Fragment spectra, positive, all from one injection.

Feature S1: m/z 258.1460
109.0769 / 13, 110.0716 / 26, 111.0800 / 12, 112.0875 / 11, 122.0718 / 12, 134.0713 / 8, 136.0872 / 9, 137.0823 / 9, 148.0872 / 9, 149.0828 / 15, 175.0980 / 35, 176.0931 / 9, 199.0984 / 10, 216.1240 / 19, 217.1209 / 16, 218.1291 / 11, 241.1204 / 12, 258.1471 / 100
Ion formula probably C12H16N7+. Another ion of the same compound would help confirm this. Elutes at 10.2 min.
Peaks:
  258.1471 C12H16N7+ (precursor)
  241.1204 C12H13N6+ loss of NH3
  218.1291 C10H14N6+•
  217.1209 C10H13N6+ loss of C2H3N
  216.1240 C11H14N5+ loss of CH2N2
  199.0984 C11H11N4+ loss of CH5N3
  176.0931 C8H10N5+ loss of C4H6N2
  175.0980 C9H11N4+ loss of C3H5N3
  149.0828 C7H9N4+
  148.0872 C8H10N3+
  137.0823 C6H9N4+
  136.0872 C7H10N3+
  134.0713 C7H8N3+
  122.0718 C6H8N3+
  112.0875 C5H10N3+
  110.0716 C5H8N3+
  109.0769 C6H9N2+

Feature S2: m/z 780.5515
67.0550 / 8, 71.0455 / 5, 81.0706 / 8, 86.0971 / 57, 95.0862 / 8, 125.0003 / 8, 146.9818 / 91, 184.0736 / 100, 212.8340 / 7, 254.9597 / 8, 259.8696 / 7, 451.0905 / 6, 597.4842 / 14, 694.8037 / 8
Ion formula probably C42H80NNaO8P+. Class: Glycerophospholipids. Elutes at 6.3 min.
Peaks:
  146.9818 C2H5NaO4P+
  95.0862 C7H11+
  86.0971 C5H12N+
  81.0706 C6H9+
  67.0550 C5H7+

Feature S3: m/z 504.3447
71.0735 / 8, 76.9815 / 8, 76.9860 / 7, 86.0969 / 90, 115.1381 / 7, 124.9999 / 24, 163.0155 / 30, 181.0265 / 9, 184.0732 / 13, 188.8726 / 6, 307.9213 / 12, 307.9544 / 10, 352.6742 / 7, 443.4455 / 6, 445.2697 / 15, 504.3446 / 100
Ion formula probably C26H51NO6P+. This scan alone may not settle the call. Elutes at 6.3 min.
Peaks:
  504.3446 C26H51NO6P+ (precursor)
  445.2697 C23H42O6P+ loss of C3H9N
  184.0732 C5H15NO4P+
  181.0265 C5H10O5P+
  163.0155 C5H8O4P+
  124.9999 C2H6O4P+
  86.0969 C5H12N+

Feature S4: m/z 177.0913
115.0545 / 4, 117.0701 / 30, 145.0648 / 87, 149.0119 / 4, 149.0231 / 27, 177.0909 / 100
Mass differences fit CH4O to 145.0648, C2H4O2 to 117.0701. Small ions: 117.0701 C9H9+. No formula scored well. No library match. Elutes at 4.3 min.

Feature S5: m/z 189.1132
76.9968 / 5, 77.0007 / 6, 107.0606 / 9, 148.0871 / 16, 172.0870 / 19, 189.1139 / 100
Ion formula probably C10H13N4+. Elutes at 6.6 min.
Peaks:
  189.1139 C10H13N4+ (precursor)
  172.0870 C10H10N3+ loss of NH3
  148.0871 C8H10N3+ loss of C2H3N
  107.0606 C6H7N2+ loss of C4H6N2

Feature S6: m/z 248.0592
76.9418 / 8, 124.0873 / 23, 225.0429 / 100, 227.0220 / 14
Reads as siloxane background ion. Elutes at 4.1 min.

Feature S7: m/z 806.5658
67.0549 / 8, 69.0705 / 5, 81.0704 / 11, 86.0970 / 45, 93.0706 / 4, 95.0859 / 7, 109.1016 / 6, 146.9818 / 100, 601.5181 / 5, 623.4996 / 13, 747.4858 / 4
Ion C44H82NNaO8P+, likely [M+Na]+ of C44H82NO8P; structure open. Elutes at 7.2 min.
Peaks:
  146.9818 C2H5NaO4P+
  109.1016 C8H13+
  95.0859 C7H11+
  93.0706 C7H9+
  86.0970 C5H12N+
  81.0704 C6H9+
  69.0705 C5H9+
  67.0549 C5H7+

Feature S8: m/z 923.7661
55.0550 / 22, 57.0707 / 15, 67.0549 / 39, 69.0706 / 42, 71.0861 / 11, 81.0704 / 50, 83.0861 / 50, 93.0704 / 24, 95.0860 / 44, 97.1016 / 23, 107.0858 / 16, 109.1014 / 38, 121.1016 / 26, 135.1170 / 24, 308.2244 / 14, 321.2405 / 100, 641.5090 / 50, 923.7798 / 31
Ion formula probably C57H104NaO7+. Elutes at 8.9 min.
Peaks:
  641.5090 C39H70NaO5+
  135.1170 C10H15+
  121.1016 C9H13+
  109.1014 C8H13+
  107.0858 C8H11+
  97.1016 C7H13+
  95.0860 C7H11+
  93.0704 C7H9+
  83.0861 C6H11+
  81.0704 C6H9+
  71.0861 C5H11+
  69.0706 C5H9+
  67.0549 C5H7+
  57.0707 C4H9+
  55.0550 C4H7+

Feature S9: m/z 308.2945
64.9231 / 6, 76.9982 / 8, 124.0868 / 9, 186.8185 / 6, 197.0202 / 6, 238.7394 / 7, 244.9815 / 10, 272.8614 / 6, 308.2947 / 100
Ion formula probably C20H38NO+. This scan alone may not settle the call. Elutes at 6.7 min.

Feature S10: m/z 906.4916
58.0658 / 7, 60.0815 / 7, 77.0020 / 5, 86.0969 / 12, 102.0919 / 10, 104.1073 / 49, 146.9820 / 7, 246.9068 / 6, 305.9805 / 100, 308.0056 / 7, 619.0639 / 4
Small ions: 104.1073 C5H14NO+, 86.0969 C5H12N+, 60.0815 C3H10N+, 58.0658 C3H8N+. Often a marker: 104.1073 (choline); isomers are possible. No formula scored well. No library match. Elutes at 6.9 min.

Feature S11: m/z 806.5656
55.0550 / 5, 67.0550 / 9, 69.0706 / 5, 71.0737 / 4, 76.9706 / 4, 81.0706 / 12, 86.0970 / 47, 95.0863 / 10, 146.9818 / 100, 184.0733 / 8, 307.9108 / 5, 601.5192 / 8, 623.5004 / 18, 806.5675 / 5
Ion C44H82NNaO8P+, likely [M+Na]+ of C44H82NO8P; structure open. Elutes at 6.1 min.
Peaks:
  806.5675 C44H82NNaO8P+ (precursor)
  146.9818 C2H5NaO4P+
  95.0863 C7H11+
  86.0970 C5H12N+
  81.0706 C6H9+
  69.0706 C5H9+
  67.0550 C5H7+
  55.0550 C4H7+

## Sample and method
Mass spectrometer: Q Exactive
Run type: blank
Method: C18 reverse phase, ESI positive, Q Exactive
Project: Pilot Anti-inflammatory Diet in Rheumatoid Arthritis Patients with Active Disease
Tags: rheumatoid arthritis, diet
